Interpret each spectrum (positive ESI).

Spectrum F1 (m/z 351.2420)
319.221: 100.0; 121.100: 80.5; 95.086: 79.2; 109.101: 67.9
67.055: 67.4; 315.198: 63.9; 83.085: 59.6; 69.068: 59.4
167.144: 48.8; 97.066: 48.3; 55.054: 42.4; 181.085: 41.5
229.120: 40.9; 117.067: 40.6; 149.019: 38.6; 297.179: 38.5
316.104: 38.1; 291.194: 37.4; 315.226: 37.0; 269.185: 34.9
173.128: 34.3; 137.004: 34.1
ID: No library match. No formula scored well. By mass alone: 167.144 C11H19O+, 109.101 C8H13+, 97.066 C6H9O+, 95.086 C7H11+, 83.085 C6H11+, 67.055 C5H7+, 55.054 C4H7+.

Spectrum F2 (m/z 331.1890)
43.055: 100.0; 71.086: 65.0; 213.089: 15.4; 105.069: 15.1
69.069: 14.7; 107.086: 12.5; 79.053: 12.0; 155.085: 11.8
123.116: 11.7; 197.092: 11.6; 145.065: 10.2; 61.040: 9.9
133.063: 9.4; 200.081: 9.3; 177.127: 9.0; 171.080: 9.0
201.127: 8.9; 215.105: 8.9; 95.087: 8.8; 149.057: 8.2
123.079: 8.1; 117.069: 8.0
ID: Ion formula probably C20H27O4+. (p = 0.70).
Fragment ions: 43.055 C3H7+; 69.069 C5H9+; 71.086 C5H11+; 79.053 C6H7+; 105.069 C8H9+; 107.086 C8H11+; 117.069 C9H9+; 123.116 C9H15+; 133.063 C9H9O+ (C11H18O3 lost); 145.065 C10H9O+ (C10H18O3 lost); 155.085 C12H11+ (C8H16O4 lost); 171.080 C12H11O+ (C8H16O3 lost); 177.127 C12H17O+ (C8H10O3 lost); 201.127 C14H17O+ (C6H10O3 lost); 213.089 C14H13O2+ (C6H14O2 lost)

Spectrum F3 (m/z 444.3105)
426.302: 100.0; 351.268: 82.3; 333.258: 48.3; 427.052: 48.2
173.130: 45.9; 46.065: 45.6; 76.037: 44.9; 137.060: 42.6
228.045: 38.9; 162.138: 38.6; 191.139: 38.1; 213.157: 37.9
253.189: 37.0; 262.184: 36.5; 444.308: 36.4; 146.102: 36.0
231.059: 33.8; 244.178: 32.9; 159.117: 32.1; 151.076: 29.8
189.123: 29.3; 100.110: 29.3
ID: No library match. No formula scored well. By mass alone: 159.117 C12H15+, 151.076 C9H11O2+, 46.065 C2H8N+.

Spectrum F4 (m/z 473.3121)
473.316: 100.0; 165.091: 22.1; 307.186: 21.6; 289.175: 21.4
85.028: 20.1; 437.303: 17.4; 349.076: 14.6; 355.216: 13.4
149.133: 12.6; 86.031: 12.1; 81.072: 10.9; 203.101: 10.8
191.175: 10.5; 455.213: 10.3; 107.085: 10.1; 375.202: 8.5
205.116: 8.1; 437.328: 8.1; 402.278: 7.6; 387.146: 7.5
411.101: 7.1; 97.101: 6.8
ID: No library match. No formula scored well. By mass alone: 149.133 C11H17+, 107.085 C8H11+, 97.101 C7H13+, 85.028 C4H5O2+.

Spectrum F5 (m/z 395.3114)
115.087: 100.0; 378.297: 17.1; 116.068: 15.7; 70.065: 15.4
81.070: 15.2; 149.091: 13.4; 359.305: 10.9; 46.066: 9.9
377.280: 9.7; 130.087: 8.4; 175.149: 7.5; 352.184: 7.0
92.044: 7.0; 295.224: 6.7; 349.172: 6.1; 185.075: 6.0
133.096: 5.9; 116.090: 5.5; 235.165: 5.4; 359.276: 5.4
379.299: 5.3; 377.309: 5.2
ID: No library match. No formula scored well. By mass alone: 149.091 C5H13N2O3+, 133.096 C5H13N2O2+, 130.087 C6H12NO2+, 115.087 C5H11N2O+, 81.070 C6H9+, 70.065 C4H8N+, 46.066 C2H8N+.

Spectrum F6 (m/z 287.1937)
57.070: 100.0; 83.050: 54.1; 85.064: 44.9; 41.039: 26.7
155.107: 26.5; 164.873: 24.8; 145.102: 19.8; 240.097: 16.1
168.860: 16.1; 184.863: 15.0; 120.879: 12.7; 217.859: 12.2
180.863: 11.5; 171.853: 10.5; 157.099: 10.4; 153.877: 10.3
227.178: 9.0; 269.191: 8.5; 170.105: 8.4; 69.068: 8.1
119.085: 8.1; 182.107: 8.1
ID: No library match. No formula scored well. By mass alone: 83.050 C5H7O+, 57.070 C4H9+, 41.039 C3H5+.

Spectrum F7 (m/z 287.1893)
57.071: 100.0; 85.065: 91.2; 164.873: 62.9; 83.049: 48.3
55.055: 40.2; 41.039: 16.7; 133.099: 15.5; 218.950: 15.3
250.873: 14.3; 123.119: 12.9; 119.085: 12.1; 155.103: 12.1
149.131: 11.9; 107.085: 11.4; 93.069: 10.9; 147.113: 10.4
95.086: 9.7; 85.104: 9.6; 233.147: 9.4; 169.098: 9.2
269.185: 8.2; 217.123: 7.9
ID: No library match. No formula scored well. By mass alone: 107.085 C8H11+, 95.086 C7H11+, 93.069 C7H9+, 57.071 C4H9+, 55.055 C4H7+, 41.039 C3H5+.

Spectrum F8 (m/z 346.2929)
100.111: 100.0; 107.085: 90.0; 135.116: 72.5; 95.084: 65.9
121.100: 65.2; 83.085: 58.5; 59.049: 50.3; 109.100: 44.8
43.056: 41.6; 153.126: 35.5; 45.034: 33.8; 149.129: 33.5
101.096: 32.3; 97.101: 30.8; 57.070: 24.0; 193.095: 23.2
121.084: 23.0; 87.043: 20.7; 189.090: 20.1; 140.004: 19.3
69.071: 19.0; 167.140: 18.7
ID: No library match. Tentative formulas, best first: C19H40NO4+ (score 0.12, explains 67%). By mass alone: 107.085 C8H11+, 100.111 C6H14N+, 97.101 C7H13+, 87.043 C4H7O2+, 83.085 C6H11+, 69.071 C5H9+, 59.049 C3H7O+, 57.070 C4H9+, 45.034 C2H5O+.

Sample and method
Species: Homo sapiens
MS platform: 6545 Q-TOF LC/MS
Study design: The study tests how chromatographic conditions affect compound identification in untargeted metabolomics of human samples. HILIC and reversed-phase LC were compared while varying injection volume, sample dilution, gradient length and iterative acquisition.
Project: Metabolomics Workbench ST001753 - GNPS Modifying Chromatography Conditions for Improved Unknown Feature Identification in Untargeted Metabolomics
Tags: GNPS
Repository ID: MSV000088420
